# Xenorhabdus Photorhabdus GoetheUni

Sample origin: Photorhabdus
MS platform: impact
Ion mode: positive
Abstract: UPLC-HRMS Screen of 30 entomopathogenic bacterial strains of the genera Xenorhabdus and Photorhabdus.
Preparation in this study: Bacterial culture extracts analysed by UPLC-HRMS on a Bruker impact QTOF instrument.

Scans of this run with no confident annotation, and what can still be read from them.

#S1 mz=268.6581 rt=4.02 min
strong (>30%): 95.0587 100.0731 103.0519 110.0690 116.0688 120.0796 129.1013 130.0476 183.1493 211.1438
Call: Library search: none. Formula: undetermined.

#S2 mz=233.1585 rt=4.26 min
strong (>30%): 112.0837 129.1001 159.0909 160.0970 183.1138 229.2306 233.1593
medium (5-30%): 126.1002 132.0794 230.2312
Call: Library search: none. Formula: undetermined.

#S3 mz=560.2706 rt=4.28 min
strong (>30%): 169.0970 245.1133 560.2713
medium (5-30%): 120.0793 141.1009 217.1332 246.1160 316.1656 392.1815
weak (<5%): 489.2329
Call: [M+H]+ of C27H37N5O8; probably CC(N)C(=O)N1CCCC1C(=O)NC(Cc1ccccc1)C(=O)N1CCCC1C(=O)NC(CCC(=O)O)C(=O)O or a near isomer. Class: Polypeptides.
Assigned peaks: 120.0793 = C8H10N+; 141.1009 = C7H13N2O+; 169.0970 = C8H13N2O2+; 217.1332 = C13H17N2O+; 560.2713 = C27H38N5O8+ (precursor)
Chance of each structure for C27H37N5O8 [M+H]+: CC(N)C(=O)N1CCCC1C(=O)NC(Cc1ccccc1)C(=O)N1CCCC1C(=O)NC(CCC(=O)O)C(=O)O, p=0.78; other, p=0.22

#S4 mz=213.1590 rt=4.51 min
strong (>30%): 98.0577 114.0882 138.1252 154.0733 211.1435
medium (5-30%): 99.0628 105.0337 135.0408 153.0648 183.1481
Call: Tentative composition C11H21N2O2+. This scan alone may not settle the call.

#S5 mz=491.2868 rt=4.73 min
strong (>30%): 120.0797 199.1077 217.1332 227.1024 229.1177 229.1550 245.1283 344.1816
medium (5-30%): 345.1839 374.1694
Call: Tentative composition C25H39N4O6+.
Assigned peaks: 120.0797 = C8H10N+; 217.1332 = C13H17N2O+; 374.1694 = C19H24N3O5+

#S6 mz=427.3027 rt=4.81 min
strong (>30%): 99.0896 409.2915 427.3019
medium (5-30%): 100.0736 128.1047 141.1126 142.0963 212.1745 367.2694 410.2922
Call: [M+H]+ of C20H38N6O4; probably leupeptin, CC(=O)NC(CC(C)C)C(=O)NC(CC(C)C)C(=O)NC(C=O)CCCNC(=N)N or a near isomer. Class: Carboxylic acids and derivatives.
Assigned peaks: 99.0896 = C5H11N2+; 100.0736 = C5H10NO+; 128.1047 = C7H14NO+; 141.1126 = C6H13N4+; 142.0963 = C6H12N3O+; 212.1745 = C11H22N3O+; 367.2694 = C19H35N4O3+ (CH4N2O lost); 409.2915 = C20H37N6O3+ (H2O lost); 427.3019 = C20H39N6O4+ (precursor)
Chance of each structure for C20H38N6O4 [M+H]+: leupeptin, CC(=O)NC(CC(C)C)C(=O)NC(CC(C)C)C(=O)NC(C=O)CCCNC(=N)N, p=0.24; Acetyl-leucyl-isoleucyl-argininal, CCC(C)C(NC(=O)C(CC(C)C)NC(C)=O)C(=O)NC(C=O)CCCNC(=N)N, p=0.03; other, p=0.73

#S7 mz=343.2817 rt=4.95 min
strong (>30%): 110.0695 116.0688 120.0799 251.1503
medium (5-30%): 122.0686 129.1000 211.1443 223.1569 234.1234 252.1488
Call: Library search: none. Formula: undetermined. Low-mass fragments fit 116.0688 C5H10NO2+.

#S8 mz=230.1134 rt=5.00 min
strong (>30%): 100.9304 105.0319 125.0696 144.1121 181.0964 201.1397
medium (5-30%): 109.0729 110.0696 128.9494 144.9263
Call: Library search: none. Formula: undetermined. Losses from the precursor: C3H2O3 to 144.1121.

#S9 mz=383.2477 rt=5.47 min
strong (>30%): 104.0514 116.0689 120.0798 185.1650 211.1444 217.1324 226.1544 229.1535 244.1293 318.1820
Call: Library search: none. Formula: undetermined. Low-mass fragments fit 116.0689 C5H10NO2+.

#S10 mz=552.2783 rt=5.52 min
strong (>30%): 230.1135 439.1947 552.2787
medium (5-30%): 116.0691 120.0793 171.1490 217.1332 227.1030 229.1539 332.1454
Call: Likely formula C27H39N5O6 ([M+Na]+, ion C27H39N5NaO6+). This scan alone may not settle the call.
Assigned peaks: 116.0691 = C5H10NO2+; 120.0793 = C8H10N+; 171.1490 = C9H19N2O+; 217.1332 = C13H17N2O+; 552.2787 = C27H39N5NaO6+ (precursor)
Chance of each structure for C27H39N5O6 [M+Na]+: CCC(C)C(NC(=O)C1CCCN1C(=O)C(Cc1ccccc1)NC(=O)C1CCCN1C(=O)CN)C(=O)O, p=0.08; CC(C)CC(NC(=O)C1CCCN1C(=O)C(Cc1ccccc1)NC(=O)C1CCCN1C(=O)CN)C(=O)O, p=0.04; other, p=0.88

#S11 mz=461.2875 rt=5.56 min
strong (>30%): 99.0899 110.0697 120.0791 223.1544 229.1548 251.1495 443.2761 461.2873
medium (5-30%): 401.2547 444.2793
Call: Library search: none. Candidate ion formulas, none certain: C28H37N4O2+ (score 0.47, explains 97%). Losses from the precursor: H2O to 443.2761. Low-mass fragments fit 99.0899 C5H11N2+.

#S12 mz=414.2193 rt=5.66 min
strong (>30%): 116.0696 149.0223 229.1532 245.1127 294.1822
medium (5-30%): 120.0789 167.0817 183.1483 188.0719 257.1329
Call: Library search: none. Candidate ion formulas, none certain: C23H32N3O2S+ (score 0.22, explains 81%). Low-mass fragments fit 116.0696 C5H10NO2+.

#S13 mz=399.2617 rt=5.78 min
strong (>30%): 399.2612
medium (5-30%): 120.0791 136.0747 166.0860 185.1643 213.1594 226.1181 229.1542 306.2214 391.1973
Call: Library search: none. Candidate ion formulas, none certain: C24H35N2O3+ (score 0.15, explains 87%).

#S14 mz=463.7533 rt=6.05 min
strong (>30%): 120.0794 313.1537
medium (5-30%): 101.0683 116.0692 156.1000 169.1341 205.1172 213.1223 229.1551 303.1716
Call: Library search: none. Formula: undetermined. Low-mass fragments fit 116.0692 C5H10NO2+, 101.0683 C4H9N2O+.

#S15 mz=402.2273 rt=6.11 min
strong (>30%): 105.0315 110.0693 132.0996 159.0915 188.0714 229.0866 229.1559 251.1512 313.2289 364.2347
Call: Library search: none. Formula: undetermined.

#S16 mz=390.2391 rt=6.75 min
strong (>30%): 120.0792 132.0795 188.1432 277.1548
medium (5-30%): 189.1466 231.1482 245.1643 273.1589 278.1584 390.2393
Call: Tentative composition C21H32N3O4+.
Assigned peaks: 120.0792 = C8H10N+; 132.0795 = C9H10N+; 188.1432 = C13H18N+; 231.1482 = C14H19N2O+; 245.1643 = C15H21N2O+; 273.1589 = C16H21N2O2+; 390.2393 = C21H32N3O4+ (precursor)

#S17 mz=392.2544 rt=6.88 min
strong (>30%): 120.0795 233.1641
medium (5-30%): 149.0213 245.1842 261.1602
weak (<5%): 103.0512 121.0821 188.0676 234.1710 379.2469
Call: [M+H]+ of C21H33N3O4; a weak lead is Phe-Leu-Leu, CC(C)CC(NC(=O)C(CC(C)C)NC(=O)C(N)Cc1ccccc1)C(=O)O or something close to it. Class: Polypeptides.
Assigned peaks: 120.0795 = C8H10N+; 149.0213 = C8H5O3+; 188.0676 = C11H10NO2+; 233.1641 = C14H21N2O+; 245.1842 = C12H25N2O3+
Chance of each structure for C21H33N3O4 [M+H]+: Phe-Leu-Leu, CC(C)CC(NC(=O)C(CC(C)C)NC(=O)C(N)Cc1ccccc1)C(=O)O, p=0.34; Phe-Leu-Ile, CCC(C)C(NC(=O)C(CC(C)C)NC(=O)C(N)Cc1ccccc1)C(=O)O, p=0.14; Phe-Ile-Leu, CCC(C)C(NC(=O)C(N)Cc1ccccc1)C(=O)NC(CC(C)C)C(=O)O, p=0.08; Phe-Ile-Ile, CCC(C)C(NC(=O)C(NC(=O)C(N)Cc1ccccc1)C(C)CC)C(=O)O, p=0.05; other, p=0.39

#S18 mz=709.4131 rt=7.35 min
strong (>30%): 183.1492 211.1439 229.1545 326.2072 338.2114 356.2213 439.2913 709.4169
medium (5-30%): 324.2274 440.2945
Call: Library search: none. Formula: undetermined.

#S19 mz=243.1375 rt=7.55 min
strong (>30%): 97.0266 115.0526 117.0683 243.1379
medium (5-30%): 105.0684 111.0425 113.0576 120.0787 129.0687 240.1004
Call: Ion formula C16H19O2+; adduct and structure open. This scan alone may not settle the call.
Assigned peaks: 97.0266 = C5H5O2+; 105.0684 = C8H9+; 111.0425 = C6H7O2+; 113.0576 = C6H9O2+; 115.0526 = C9H7+; 117.0683 = C9H9+; 129.0687 = C10H9+; 243.1379 = C16H19O2+ (precursor)

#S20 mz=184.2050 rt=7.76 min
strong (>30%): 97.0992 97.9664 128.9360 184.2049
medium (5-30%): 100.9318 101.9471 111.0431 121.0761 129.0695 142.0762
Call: Tentative composition C12H26N+. Some main peaks are unassigned, so the spectrum may be mixed.

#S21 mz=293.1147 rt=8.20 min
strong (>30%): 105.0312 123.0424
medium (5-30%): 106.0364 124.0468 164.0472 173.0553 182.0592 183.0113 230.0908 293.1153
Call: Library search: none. Candidate ion formulas, none certain: C11H21N2O5S+ (score 0.09, explains 86%).

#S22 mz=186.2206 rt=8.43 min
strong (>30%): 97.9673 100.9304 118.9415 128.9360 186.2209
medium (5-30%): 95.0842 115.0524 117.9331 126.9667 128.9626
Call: Tentative composition C12H28N+. Some main peaks are unassigned, so the spectrum may be mixed.

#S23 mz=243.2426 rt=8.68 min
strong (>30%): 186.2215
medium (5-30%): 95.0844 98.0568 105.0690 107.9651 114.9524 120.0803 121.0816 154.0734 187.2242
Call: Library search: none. Candidate ion formulas, none certain: C14H31N2O+ (score 0.13, explains 48%).

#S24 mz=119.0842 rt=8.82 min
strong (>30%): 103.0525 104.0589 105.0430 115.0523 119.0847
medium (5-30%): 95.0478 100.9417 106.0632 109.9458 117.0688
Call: Tentative composition C9H11+.

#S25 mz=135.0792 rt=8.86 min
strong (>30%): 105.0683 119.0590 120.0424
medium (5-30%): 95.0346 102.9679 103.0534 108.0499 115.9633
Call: Tentative composition C9H11O+. This scan alone may not settle the call. Some main peaks are unassigned, so the spectrum may be mixed.

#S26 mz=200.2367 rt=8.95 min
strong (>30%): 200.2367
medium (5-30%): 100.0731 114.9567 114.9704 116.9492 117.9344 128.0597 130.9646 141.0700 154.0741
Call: Tentative composition C13H30N+.

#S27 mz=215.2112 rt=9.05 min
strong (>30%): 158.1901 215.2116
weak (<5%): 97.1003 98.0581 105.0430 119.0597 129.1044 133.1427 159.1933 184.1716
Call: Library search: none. Candidate ion formulas, none certain: C12H27N2O+ (score 0.24, explains 42%). Low-mass fragments fit 158.1901 C10H24N+.

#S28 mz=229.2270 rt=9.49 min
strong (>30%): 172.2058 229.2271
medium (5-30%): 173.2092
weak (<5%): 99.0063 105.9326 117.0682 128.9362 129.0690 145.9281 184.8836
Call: Tentative composition C13H29N2O+. The call may need more than this one scan.
Assigned peaks: 172.2058 = C11H26N+ (C2H3NO lost); 229.2271 = C13H29N2O+ (precursor)
Chance of each structure for C13H28N2O [M+H]+: 2-amino-N-undecylacetamide, CCCCCCCCCCCNC(=O)CN, p=0.22; other, p=0.78

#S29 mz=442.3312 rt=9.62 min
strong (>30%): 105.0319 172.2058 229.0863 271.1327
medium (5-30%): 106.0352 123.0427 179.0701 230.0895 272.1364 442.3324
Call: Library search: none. Candidate ion formulas, none certain: C28H44NO3+ (score 0.82, explains 82%). Top candidate: [M+H]+ of C28H43NO3. Assuming C28H44NO3+: fragment formulas: 271.1327 C17H19O3+, 179.0701 C10H11O3+, 172.2058 C11H26N+, 123.0427 C7H7O2+, 105.0319 C7H5O+.

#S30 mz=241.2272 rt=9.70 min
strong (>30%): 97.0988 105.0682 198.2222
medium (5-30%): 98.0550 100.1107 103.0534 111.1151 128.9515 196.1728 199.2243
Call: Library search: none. Formula: undetermined. Losses from the precursor: HNCO to 198.2222. Low-mass fragments fit 111.1151 C8H15+, 100.1107 C6H14N+, 97.0988 C7H13+.

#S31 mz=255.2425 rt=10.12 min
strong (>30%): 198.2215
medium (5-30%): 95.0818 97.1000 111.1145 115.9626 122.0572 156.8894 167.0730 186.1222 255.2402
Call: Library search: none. Candidate ion formulas, none certain: C15H31N2O+ (score 0.27, explains 41%). Low-mass fragments fit 111.1145 C8H15+, 97.1000 C7H13+.

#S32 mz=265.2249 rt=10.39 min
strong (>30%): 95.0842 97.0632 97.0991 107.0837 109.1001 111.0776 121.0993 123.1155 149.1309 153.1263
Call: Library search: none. Candidate ion formulas, none certain: C16H29N2O+ (score 0.33, explains 82%). Low-mass fragments fit 97.0991 C7H13+.

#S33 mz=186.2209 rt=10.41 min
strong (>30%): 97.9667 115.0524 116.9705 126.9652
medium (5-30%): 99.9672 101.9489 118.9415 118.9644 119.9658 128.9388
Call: Tentative composition C12H28N+. Some main peaks are unassigned, so the spectrum may be mixed.

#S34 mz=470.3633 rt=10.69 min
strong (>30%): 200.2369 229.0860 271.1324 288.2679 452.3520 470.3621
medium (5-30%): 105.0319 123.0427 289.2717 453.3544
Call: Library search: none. Candidate ion formulas, none certain: C30H48NO3+ (score 0.57, explains 82%); C27H52NO3S+ (score 0.43, explains 85%). Assuming C30H48NO3+: main product ions: 452.3520 C30H46NO2+, 288.2679 C20H34N+, 271.1324 C17H19O3+, 200.2369 C13H30N+, 123.0427 C7H7O2+, 105.0319 C7H5O+. Losses from the precursor: H2O to 452.3520.
